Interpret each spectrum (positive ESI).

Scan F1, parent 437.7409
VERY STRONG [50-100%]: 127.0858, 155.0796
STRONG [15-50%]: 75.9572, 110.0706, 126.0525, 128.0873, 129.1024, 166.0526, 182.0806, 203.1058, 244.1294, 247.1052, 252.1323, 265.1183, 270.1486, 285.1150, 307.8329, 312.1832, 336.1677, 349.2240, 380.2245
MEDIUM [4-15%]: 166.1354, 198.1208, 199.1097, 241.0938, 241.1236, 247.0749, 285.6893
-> Low-mass fragments fit 129.1024 C6H13N2O+, 110.0706 C5H8N3+. Commonly read as 110.0706 (histidine immonium), though other structures fit. Formula: undetermined. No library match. Retention 2.4 min.

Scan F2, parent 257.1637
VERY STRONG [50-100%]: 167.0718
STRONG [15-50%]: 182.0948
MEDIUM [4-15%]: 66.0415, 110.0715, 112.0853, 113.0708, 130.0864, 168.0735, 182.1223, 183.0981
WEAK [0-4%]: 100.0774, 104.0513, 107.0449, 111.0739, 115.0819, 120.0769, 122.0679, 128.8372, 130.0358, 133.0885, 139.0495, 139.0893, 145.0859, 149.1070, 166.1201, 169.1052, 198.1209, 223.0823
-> Tentative formulas, best first: C16H21N2O+ 0.25. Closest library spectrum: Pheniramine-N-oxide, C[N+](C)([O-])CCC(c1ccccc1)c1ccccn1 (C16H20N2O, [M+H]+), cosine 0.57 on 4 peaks; too weak to name it. Retention 2.5 min.

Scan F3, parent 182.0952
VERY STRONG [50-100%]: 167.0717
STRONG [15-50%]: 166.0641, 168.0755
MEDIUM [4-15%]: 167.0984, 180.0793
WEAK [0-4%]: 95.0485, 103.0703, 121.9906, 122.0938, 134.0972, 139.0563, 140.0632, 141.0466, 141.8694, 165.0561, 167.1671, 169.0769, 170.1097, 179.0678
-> Best ion formula, uncertain: C13H12N+. This spectrum alone may not be enough to confirm it. Estimated probability 0.77. Retention 2.6 min.
Peak formulas, by exact mass: 166.0641: C12H8N+ (loss of CH4); 167.0717: C12H9N+•

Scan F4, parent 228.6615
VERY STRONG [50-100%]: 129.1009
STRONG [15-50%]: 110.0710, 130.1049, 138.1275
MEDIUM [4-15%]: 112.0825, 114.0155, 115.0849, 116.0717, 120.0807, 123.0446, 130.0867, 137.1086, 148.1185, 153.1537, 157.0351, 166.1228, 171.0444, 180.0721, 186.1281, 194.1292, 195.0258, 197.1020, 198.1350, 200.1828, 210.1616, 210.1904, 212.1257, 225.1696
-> Formula: undetermined. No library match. Retention 2.8 min.

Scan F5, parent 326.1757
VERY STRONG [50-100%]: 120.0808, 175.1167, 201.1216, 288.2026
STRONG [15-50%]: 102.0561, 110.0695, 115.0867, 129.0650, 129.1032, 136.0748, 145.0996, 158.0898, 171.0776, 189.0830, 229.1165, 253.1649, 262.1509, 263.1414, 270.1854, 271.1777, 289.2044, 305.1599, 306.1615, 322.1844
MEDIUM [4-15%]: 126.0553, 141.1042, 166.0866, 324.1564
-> Low-mass fragments fit 129.1032 C6H13N2O+, 126.0553 C6H8NO2+, 120.0808 C8H10N+, 115.0867 C5H11N2O+. Commonly read as 120.0808 (phenylalanine immonium), though other structures fit. Formula: undetermined. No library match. Retention 3.3 min.

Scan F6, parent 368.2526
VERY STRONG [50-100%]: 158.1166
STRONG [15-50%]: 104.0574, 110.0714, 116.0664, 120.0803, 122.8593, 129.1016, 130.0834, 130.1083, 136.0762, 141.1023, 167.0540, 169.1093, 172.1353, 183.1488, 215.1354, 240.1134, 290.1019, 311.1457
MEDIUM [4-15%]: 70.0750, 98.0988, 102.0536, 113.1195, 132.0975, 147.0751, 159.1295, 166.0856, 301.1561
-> Low-mass fragments fit 136.0762 C8H10NO+, 120.0803 C8H10N+. Commonly read as 136.0762 (tyrosine immonium), 120.0803 (phenylalanine immonium), though other structures fit. Formula: undetermined. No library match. Retention 3.7 min.

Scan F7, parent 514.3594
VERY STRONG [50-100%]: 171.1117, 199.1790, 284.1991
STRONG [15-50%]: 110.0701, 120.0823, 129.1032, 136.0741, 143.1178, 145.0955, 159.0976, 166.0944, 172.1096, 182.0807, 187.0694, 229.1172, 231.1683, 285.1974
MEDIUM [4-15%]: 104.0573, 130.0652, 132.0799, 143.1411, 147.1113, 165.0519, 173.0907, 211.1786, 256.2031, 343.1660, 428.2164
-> Best ion formula, uncertain: C25H48N5O6+. Estimated probability 0.55. Retention 4.0 min.
Peak formulas, by exact mass: 110.0701: C5H8N3+; 130.0652: C9H8N+; 132.0799: C9H10N+; 136.0741: C6H8N4+•; 143.1178: C7H15N2O+; 171.1117: C8H15N2O2+; 182.0807: C9H12NO3+; 187.0694: C5H9N5O3+•; 229.1172: C10H17N2O4+

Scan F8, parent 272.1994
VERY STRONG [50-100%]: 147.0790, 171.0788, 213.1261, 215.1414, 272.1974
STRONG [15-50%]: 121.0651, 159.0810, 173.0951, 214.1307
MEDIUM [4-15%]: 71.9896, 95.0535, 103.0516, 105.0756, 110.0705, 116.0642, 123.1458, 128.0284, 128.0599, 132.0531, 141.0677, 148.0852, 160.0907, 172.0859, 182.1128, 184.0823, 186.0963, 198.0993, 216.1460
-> Precursor loses C3H9N to 213.1261. Low-mass fragments fit 121.0651 C8H9O+. Formula: undetermined. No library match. Retention 4.0 min.

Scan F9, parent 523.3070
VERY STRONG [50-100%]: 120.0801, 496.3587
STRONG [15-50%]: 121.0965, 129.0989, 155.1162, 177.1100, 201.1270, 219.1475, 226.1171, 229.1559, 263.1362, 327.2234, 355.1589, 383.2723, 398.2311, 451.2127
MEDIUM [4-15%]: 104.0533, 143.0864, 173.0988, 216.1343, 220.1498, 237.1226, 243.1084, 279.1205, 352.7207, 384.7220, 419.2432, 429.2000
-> Low-mass fragments fit 143.0864 C11H11+, 121.0965 C4H13N2O2+, 120.0801 C8H10N+. Commonly read as 120.0801 (phenylalanine immonium), though other structures fit. Formula: undetermined. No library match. Retention 4.2 min.

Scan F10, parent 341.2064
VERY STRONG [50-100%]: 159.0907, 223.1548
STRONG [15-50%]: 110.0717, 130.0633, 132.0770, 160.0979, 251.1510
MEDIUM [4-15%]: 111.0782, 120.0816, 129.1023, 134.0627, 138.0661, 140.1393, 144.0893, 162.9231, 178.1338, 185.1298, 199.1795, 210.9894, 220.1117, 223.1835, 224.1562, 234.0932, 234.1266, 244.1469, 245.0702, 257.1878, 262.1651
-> Low-mass fragments fit 120.0816 C8H10N+. Tentative formulas, best first: C17H29N2O5+ 0.21. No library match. Retention 4.3 min.

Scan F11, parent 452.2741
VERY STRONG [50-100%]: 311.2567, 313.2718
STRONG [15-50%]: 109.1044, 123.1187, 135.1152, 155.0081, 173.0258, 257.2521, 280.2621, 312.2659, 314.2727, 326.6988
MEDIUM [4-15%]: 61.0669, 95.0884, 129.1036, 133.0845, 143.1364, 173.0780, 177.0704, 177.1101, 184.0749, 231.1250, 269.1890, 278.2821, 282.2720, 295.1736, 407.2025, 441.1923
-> Precursor loses C2H8NO4P to 311.2567. Formula: undetermined. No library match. Retention 5.8 min.

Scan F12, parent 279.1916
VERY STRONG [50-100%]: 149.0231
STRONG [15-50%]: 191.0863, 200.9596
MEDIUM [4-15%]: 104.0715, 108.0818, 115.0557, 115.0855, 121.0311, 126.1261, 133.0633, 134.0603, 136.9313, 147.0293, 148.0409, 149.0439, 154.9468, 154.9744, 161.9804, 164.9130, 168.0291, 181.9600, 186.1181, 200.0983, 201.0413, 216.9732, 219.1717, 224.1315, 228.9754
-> Low-mass fragments fit 115.0855 C5H11N2O+, 104.0715 C4H10NO2+. Formula: undetermined. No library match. Retention 5.9 min.

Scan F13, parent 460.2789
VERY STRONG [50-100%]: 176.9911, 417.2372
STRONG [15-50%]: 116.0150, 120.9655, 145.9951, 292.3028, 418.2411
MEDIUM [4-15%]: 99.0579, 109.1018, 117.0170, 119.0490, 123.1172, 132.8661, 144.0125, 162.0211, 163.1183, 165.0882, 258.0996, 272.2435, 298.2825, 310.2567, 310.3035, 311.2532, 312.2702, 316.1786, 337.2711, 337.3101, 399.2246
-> A weak lead: LPE O-16:1, C21H44NO6P, [M+Na]+. Estimated probability 0.58. Retention 6.4 min.
Peak formulas, by exact mass: 109.1018: C8H13+; 119.0490: C8H7O+; 123.1172: C9H15+; 165.0882: C8H14NaO2+; 176.9911: C3H7NaO5P+; 337.2711: C19H38NaO3+; 399.2246: C19H37NaO5P+ (loss of C2H7NO); 417.2372: C19H39NaO6P+ (loss of C2H5N)

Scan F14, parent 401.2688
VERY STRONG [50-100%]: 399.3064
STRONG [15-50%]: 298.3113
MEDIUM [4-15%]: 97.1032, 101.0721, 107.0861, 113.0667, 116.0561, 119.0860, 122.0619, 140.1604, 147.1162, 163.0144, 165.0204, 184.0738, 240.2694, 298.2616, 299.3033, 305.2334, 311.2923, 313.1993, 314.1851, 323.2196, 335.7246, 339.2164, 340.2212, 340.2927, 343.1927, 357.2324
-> Best ion formula, uncertain: C25H37O4+. Much of the strong signal is not assigned to this ion. Retention 7.2 min.

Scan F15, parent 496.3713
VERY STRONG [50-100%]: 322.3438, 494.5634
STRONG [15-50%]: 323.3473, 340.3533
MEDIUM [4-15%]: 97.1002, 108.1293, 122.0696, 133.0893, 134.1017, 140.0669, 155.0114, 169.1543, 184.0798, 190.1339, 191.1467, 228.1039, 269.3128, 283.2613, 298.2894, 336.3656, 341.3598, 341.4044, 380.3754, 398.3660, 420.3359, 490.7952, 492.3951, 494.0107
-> Low-mass fragments fit 97.1002 C7H13+. Formula: undetermined. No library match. Retention 7.7 min.

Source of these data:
Organism listed for the study: Pseudomonas aeruginosa group
Acquired on: maXis
This injection: material: sputum (uncultured); health: cystic fibrosis
Project: WinCF pH Experiments
Keywords: cystic fibrosis
Repository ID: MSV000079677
